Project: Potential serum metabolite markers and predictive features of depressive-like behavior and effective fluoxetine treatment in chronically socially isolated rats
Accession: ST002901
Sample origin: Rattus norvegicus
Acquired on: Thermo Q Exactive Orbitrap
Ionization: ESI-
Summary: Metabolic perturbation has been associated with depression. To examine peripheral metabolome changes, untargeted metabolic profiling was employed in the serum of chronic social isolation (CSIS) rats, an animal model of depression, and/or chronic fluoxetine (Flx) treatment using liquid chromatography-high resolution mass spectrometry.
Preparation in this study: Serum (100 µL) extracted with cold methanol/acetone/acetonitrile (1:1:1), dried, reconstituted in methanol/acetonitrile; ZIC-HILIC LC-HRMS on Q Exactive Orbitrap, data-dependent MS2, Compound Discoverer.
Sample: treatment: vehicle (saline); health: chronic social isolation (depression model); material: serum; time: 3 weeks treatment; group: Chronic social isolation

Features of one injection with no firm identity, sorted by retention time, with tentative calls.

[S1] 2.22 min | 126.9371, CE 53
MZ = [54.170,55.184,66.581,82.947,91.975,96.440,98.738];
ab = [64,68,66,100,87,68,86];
Likely inorganic or metal-containing ion. A better scan would help confirm this. (p = 0.78)

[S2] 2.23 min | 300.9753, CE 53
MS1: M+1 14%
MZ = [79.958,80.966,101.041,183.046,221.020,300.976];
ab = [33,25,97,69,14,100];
Precursor loses SO3 to 221.020. No formula scored well. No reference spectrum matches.

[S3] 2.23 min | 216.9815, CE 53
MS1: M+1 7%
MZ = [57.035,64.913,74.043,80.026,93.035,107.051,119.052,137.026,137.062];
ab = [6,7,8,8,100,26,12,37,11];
Tentative composition C7H5O6S-. (p = 0.79).
Assigned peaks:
137.026 = C7H5O3- (SO3 lost)
93.035 = C6H5O- (CO5S lost)
